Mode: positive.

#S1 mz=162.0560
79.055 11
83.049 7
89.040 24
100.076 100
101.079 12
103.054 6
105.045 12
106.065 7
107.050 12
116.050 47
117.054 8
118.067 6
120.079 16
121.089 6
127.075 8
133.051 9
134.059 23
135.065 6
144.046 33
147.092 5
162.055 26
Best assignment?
Ion C9H8NO2+, likely [M+H]+ of C9H7NO2; structure open. (p = 0.93). Retention time: 0.5 min.
Fragment ions: 162.055 = precursor; 144.046 = C9H6NO+ loss of H2O; 134.059 = C8H8NO+ loss of CO; 118.067 = C8H8N+ loss of CO2; 116.050 = C8H6N+ loss of CH2O2; 107.050 = C7H7O+ loss of C2HNO; 106.065 = C7H8N+ loss of C2O2; 103.054 = C8H7+ loss of CHNO2; 89.040 = C7H5+ loss of C2H3NO2; 79.055 = C6H7+ loss of C3HNO2
Possible structures for C9H7NO2 [M+H]+ (probability): Jineol, Oc1cnc2c(O)cccc2c1 (0.11); Quinoline-4,8-diol, Oc1ccnc2c(O)cccc12 (0.05); 2,8-Quinolinediol, O=c1ccc2cccc(O)c2[nH]1 (0.04); none of these (0.80)

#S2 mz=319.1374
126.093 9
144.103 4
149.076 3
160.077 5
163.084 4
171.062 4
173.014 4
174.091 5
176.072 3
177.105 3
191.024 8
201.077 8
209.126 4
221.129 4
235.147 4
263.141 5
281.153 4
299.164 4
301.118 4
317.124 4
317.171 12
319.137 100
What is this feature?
No annotation. Retention time: 0.5 min.

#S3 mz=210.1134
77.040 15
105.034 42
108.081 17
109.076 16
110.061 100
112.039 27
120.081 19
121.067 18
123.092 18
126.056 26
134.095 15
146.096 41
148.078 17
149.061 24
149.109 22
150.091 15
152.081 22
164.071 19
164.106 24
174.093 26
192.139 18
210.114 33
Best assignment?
Ion C11H16NO3+, likely [M+H]+ of C11H15NO3; structure open. (p = 0.84). Retention time: 0.5 min.
Fragment ions: 210.114 = precursor; 174.093 = C11H12NO+ loss of 2 H2O; 164.106 = C10H14NO+ loss of CH2O2; 164.071 = C9H10NO2+ loss of C2H6O; 150.091 = C9H12NO+ loss of C2H4O2; 149.061 = C9H9O2+ loss of C2H7NO; 148.078 = C9H10NO+ loss of C2H6O2; 146.096 = C10H12N+ loss of CH2O2 + H2O; 126.056 = C6H8NO2+ loss of C5H8O; 121.067 = C8H9O+ loss of C3H7NO2; 120.081 = C8H10N+ loss of C3H6O3; 112.039 = C5H6NO2+ loss of C6H10O; 110.061 = C6H8NO+; 108.081 = C7H10N+; 105.034 = C7H5O+; 77.040 = C6H5+
Possible structures for C11H15NO3 [M+H]+ (probability): p-Lactophenetide, CCOc1ccc(NC(=O)C(C)O)cc1 (0.19); N,N-bis(2-hydroxyethyl)benzamide, O=C(c1ccccc1)N(CCO)CCO (0.05); 7,7-dimethyl-2-oxo-1,8-dioxaspiro[4.5]decane-4-carbonitrile, CC1(C)CC2(CCO1)OC(=O)CC2C#N (0.04); none of these (0.72)

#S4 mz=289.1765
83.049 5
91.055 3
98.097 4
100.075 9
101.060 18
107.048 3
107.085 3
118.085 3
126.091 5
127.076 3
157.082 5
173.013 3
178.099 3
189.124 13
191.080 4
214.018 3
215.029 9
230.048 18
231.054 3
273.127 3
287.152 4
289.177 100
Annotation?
Low-mass fragments fit 98.097 C6H12N+. Retention time: 0.8 min.

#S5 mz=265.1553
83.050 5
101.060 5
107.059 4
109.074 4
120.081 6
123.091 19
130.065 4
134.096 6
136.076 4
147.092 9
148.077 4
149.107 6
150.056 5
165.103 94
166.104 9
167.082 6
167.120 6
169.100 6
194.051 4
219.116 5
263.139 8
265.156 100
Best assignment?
Formula candidates: C14H21N2O3+ 0.42. Retention time: 0.6 min.

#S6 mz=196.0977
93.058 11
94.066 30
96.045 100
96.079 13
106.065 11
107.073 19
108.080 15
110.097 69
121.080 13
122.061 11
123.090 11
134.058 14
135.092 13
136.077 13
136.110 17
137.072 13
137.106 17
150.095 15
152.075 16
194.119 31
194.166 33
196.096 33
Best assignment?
Best ion formula, uncertain: C10H14NO3+. (p = 0.84). Retention time: 0.3 min.
Fragment ions: 196.096 = precursor; 136.077 = C8H10NO+ loss of C2H4O2; 122.061 = C7H8NO+ loss of C3H6O2; 110.097 = C7H12N+ loss of C3H2O3; 108.080 = C7H10N+ loss of C3H4O3; 106.065 = C7H8N+ loss of C3H6O3; 96.079 = C6H10N+; 96.045 = C5H6NO+; 94.066 = C6H8N+

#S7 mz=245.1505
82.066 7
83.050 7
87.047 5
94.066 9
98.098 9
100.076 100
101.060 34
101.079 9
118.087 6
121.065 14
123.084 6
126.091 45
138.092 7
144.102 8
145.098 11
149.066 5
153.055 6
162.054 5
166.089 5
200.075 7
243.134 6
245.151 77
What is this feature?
Best ion formula, uncertain: C11H21N2O4+. A better scan would help confirm this. (p = 0.71). Retention time: 0.5 min.
Fragment ions: 245.151 = precursor; 153.055 = C8H9O3+ loss of C3H12N2O; 145.098 = C6H13N2O2+; 144.102 = C7H14NO2+; 138.092 = C8H12NO+; 126.091 = C7H12NO+; 121.065 = C8H9O+; 118.087 = C5H12NO2+; 101.060 = C5H9O2+; 100.076 = C5H10NO+; 98.098 = C6H12N+; 94.066 = C6H8N+; 83.050 = C5H7O+; 82.066 = C5H8N+

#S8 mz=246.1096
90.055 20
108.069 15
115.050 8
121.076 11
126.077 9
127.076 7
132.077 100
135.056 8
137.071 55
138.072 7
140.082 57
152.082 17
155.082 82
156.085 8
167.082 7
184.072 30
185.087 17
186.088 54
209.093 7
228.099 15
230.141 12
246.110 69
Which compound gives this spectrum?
Formula candidates: C9H16N3O5+ 0.54. The first would be C9H15N3O5 as [M+H]+. If C9H16N3O5+: assigned ions: 228.099 C9H14N3O4+, 186.088 C7H12N3O3+, 184.072 C7H10N3O3+, 167.082 C8H11N2O2+, 155.082 C7H11N2O2+, 152.082 C7H10N3O+, 140.082 C6H10N3O+, 137.071 C7H9N2O+, 135.056 C7H7N2O+, 132.077 C4H10N3O2+, 127.076 C7H11O2+, 121.076 C7H9N2+, 115.050 C4H7N2O2+, 90.055 C3H8NO2+. Mass differences fit H2O to 228.099, C2H4O2 to 186.088. Retention time: 0.3 min.

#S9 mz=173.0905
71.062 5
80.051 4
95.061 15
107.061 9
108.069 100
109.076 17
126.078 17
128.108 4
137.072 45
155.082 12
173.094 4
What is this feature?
Best ion formula, uncertain: C7H13N2O3+. (p = 0.65). Retention time: 0.3 min.
Fragment ions: 173.094 = precursor; 155.082 = C7H11N2O2+ loss of H2O; 137.072 = C7H9N2O+ loss of 2 H2O; 109.076 = C6H9N2+ loss of CH2O2 + H2O; 107.061 = C6H7N2+ loss of CH6O3; 95.061 = C5H7N2+ loss of C2H6O3; 80.051 = C5H6N+ loss of C2H7NO3; 71.062 = C3H7N2+

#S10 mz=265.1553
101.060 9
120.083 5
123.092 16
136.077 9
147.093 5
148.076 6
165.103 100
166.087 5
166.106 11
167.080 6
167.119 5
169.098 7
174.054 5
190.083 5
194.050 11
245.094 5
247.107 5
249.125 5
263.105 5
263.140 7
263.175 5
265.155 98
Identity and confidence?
Formula candidates: C14H21N2O3+ 0.21; C12H26O4P+ 0.08. Retention time: 0.6 min.

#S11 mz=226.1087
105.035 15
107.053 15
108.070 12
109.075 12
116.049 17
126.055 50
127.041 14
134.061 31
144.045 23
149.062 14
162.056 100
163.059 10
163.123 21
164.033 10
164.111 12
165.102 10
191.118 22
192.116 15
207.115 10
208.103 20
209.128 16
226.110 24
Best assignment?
Best ion formula, uncertain: C11H16NO4+. (p = 0.76). Retention time: 0.5 min.
Fragment ions: 226.110 = precursor; 164.033 = C8H6NO3+ loss of C3H10O; 162.056 = C9H8NO2+ loss of C2H8O2; 144.045 = C9H6NO+ loss of C2H10O3; 134.061 = C8H8NO+ loss of C3H8O3; 127.041 = C6H7O3+ loss of C5H9NO; 126.055 = C6H8NO2+; 116.049 = C8H6N+; 105.035 = C7H5O+

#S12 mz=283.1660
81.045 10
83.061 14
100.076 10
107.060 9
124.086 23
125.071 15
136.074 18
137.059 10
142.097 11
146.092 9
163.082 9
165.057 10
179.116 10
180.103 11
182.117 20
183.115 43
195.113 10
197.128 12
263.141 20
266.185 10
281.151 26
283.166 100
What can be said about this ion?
Low-mass fragments fit 146.092 C5H12N3O2+. Retention time: 0.7 min.

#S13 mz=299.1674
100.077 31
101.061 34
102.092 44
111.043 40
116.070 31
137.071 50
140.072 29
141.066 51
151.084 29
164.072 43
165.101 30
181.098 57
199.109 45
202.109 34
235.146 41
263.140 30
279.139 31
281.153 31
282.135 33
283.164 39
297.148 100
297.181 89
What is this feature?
Low-mass fragments fit 116.070 C5H10NO2+, 100.077 C5H10NO+. Retention time: 0.5 min.

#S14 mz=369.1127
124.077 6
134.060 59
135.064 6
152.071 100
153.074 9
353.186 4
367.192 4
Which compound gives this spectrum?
Best ion formula, uncertain: C16H21N2O6S+. (p = 0.57). Retention time: 0.6 min.
Fragment ions: 152.071 = C8H10NO2+; 134.060 = C8H8NO+; 124.077 = C7H10NO+

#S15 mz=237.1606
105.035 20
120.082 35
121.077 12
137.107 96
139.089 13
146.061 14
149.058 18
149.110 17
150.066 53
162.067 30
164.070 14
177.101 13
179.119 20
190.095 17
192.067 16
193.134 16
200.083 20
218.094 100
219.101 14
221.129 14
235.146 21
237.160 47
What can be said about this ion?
Low-mass fragments fit 120.082 C8H10N+. Retention time: 0.7 min.

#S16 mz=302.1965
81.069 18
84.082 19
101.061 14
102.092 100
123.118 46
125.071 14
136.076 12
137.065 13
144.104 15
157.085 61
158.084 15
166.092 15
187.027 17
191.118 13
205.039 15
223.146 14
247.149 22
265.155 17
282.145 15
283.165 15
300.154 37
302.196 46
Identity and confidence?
Best ion formula, uncertain: C15H28NO5+. (p = 0.78). Retention time: 0.7 min.
Fragment ions: 302.196 = precursor; 157.085 = C8H13O3+; 144.104 = C7H14NO2+; 136.076 = C8H10NO+; 123.118 = C9H15+; 102.092 = C5H12NO+; 101.061 = C5H9O2+; 84.082 = C5H10N+; 81.069 = C6H9+

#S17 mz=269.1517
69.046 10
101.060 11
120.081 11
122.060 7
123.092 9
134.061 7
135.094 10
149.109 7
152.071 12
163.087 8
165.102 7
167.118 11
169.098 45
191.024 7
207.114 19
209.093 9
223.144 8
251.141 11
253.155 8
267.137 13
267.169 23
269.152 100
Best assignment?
Mass differences fit H2O to 251.141, C6H10O4 to 123.092. Low-mass fragments fit 123.092 C7H11N2+, 69.046 C3H5N2+. Retention time: 0.5 min.

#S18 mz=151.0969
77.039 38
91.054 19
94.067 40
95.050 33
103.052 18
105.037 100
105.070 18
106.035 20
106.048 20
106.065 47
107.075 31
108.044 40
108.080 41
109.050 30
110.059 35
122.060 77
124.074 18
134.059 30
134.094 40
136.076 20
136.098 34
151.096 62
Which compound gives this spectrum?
Ion formula C6H15O4+; adduct and structure open. A better scan would help confirm this. Retention time: 0.4 min.

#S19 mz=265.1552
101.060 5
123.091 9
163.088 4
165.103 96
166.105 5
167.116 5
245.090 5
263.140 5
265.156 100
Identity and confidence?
Ion C14H21N2O3+, likely [M+H]+ of C14H20N2O3; structure open. A better scan would help confirm this. (p = 0.70). Retention time: 0.8 min.
Fragment ions: 265.156 = precursor; 165.103 = C9H13N2O+; 163.088 = C9H11N2O+; 123.091 = C7H11N2+; 101.060 = C5H9O2+

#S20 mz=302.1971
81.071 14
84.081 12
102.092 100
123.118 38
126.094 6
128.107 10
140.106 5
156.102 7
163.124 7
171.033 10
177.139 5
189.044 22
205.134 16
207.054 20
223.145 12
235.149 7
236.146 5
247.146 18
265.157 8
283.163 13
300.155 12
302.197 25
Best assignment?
Best ion formula, uncertain: C15H28NO5+. A better scan would help confirm this. (p = 0.78). Retention time: 0.8 min.
Fragment ions: 302.197 = precursor; 156.102 = C8H14NO2+; 128.107 = C7H14NO+; 123.118 = C9H15+; 102.092 = C5H12NO+; 84.081 = C5H10N+; 81.071 = C6H9+

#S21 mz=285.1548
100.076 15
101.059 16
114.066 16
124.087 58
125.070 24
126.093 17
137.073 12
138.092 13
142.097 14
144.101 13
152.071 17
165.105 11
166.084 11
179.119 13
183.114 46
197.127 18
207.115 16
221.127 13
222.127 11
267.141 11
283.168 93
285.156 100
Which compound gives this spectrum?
Unknown. Retention time: 0.7 min.

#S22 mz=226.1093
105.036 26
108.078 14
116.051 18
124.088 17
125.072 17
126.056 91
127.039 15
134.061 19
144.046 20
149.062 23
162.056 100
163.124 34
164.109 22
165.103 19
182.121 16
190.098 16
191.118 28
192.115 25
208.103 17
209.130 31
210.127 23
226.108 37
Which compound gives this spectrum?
Best ion formula, uncertain: C11H16NO4+. A better scan would help confirm this. (p = 0.74). Retention time: 0.6 min.
Fragment ions: 226.108 = precursor; 164.109 = C10H14NO+ loss of CH2O3; 162.056 = C9H8NO2+ loss of C2H8O2; 149.062 = C9H9O2+ loss of C2H7NO2; 144.046 = C9H6NO+ loss of C2H10O3; 134.061 = C8H8NO+ loss of C3H8O3; 127.039 = C6H7O3+ loss of C5H9NO; 126.056 = C6H8NO2+; 116.051 = C8H6N+

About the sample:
Organism or sample type: Homo sapiens
Acquired on: impact
Study design: Fecal metabolomics of children and adolescents with type 1 diabetes compared with healthy controls. Stool extracts were analysed by untargeted LC-MS/MS, with solvent, resuspension and no-injection blanks and standard mixes as controls.
Clinical group: healthy
Material: feces
Method: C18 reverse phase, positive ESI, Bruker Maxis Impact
Extract: methanol-water (1:1)
Study: SEED Grants - - Fecal
